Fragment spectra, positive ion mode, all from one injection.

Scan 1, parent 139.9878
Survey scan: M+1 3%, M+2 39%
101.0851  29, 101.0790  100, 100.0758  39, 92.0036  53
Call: Likely inorganic or metal-containing ion. A better scan would help confirm this. Confidence 0.78. RT = 1423 s CE 53.

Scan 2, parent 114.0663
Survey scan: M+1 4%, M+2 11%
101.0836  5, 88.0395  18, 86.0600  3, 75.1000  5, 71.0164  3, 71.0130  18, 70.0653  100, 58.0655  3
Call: C4H8N3O+; most likely C4H7N3O as [M+H]+. No structure assigned. RT = 1439 s CE 53.

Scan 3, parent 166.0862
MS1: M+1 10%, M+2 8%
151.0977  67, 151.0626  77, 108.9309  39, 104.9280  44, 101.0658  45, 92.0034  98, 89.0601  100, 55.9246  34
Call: C9H12NO2+; most likely C9H11NO2 as [M+H]+. No structure assigned. Much of the strong signal is not assigned to this ion. RT = 1446 s CE 53.

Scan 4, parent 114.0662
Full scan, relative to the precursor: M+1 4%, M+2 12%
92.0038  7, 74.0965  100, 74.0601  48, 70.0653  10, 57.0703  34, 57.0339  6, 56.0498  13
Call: The ion is C4H8N3O+. A better scan would help confirm this. Much of the strong signal is not assigned to this ion. RT = 1455 s CE 53.

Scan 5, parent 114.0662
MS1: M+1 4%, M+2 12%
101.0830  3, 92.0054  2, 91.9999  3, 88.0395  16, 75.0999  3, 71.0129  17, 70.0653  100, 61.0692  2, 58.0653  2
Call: C4H8N3O+; most likely C4H7N3O as [M+H]+. No structure assigned. RT = 1461 s CE 53.

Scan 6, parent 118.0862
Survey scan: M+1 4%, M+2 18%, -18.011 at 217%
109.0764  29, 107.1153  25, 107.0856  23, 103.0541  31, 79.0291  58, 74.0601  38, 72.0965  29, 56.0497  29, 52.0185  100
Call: The ion is C5H12NO2+. Much of the strong signal is not assigned to this ion. RT = 1472 s CE 53.

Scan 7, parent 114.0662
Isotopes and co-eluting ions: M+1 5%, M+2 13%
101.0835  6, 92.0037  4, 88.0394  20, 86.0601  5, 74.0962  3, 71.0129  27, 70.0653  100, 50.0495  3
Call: C4H8N3O+; most likely C4H7N3O as [M+H]+. No structure assigned. RT = 1484 s CE 53.

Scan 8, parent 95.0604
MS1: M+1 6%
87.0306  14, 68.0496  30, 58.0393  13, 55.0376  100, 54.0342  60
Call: The ion is C5H7N2+. Much of the strong signal is not assigned to this ion. RT = 1488 s CE 53.

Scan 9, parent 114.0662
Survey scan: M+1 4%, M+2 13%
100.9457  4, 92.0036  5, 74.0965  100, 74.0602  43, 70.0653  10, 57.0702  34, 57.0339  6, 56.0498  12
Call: The ion is C4H8N3O+. A better scan would help confirm this. Much of the strong signal is not assigned to this ion. RT = 1501 s CE 53.

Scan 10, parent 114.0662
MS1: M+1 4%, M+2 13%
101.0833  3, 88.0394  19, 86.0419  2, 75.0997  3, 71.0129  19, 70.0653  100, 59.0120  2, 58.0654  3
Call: C4H8N3O+; most likely C4H7N3O as [M+H]+. No structure assigned. RT = 1507 s CE 53.

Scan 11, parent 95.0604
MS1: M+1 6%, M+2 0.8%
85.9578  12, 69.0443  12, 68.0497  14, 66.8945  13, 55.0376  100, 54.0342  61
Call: The ion is C5H7N2+. Much of the strong signal is not assigned to this ion. RT = 1510 s CE 53.

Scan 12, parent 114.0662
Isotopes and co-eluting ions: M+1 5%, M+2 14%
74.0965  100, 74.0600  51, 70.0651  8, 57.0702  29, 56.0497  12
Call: The ion is C4H8N3O+. A better scan would help confirm this. Much of the strong signal is not assigned to this ion. RT = 1523 s CE 53.

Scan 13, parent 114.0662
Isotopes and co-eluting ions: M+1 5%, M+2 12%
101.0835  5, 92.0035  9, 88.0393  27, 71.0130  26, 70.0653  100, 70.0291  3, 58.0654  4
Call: C4H8N3O+; most likely C4H7N3O as [M+H]+. No structure assigned. RT = 1529 s CE 53.

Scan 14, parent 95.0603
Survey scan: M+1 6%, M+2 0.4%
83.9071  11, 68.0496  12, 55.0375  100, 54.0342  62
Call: The ion is C5H7N2+. Much of the strong signal is not assigned to this ion. RT = 1533 s CE 53.

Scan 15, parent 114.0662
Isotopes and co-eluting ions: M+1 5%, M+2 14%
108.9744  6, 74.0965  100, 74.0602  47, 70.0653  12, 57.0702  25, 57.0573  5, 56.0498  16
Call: The ion is C4H8N3O+. A better scan would help confirm this. Much of the strong signal is not assigned to this ion. RT = 1546 s CE 53.

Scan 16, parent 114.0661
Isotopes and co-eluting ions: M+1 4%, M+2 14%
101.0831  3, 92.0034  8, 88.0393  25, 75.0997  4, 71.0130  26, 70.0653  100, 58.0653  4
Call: C4H8N3O+; most likely C4H7N3O as [M+H]+. No structure assigned. RT = 1552 s CE 53.

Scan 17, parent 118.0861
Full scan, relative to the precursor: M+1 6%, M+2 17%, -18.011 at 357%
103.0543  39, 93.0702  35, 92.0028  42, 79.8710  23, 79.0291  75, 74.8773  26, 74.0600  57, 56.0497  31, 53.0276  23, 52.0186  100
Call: The ion is C5H12NO2+. A better scan would help confirm this. Much of the strong signal is not assigned to this ion. RT = 1552 s CE 53.

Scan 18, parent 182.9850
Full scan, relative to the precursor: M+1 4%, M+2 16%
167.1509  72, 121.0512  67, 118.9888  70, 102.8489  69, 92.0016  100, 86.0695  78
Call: Likely inorganic or metal-containing ion. A better scan would help confirm this. Confidence 0.78. RT = 1552 s CE 53.

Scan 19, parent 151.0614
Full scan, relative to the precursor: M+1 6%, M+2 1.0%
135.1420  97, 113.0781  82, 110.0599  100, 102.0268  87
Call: The ion is C6H7N4O+. A better scan would help confirm this. Much of the strong signal is not assigned to this ion. RT = 1559 s CE 53.

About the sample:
Instrument: Thermo Q Exactive Orbitrap
Study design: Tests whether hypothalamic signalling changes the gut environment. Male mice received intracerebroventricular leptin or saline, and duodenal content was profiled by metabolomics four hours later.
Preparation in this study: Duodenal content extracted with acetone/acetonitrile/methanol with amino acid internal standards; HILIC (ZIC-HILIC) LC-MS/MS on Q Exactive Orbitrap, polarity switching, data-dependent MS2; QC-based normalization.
Run details: run type: pooled QC; chromatography: HILIC; Merck SeQuant ZIC-HILIC (150 x 2.1 mm, 5 µm); material: Duodenum
Data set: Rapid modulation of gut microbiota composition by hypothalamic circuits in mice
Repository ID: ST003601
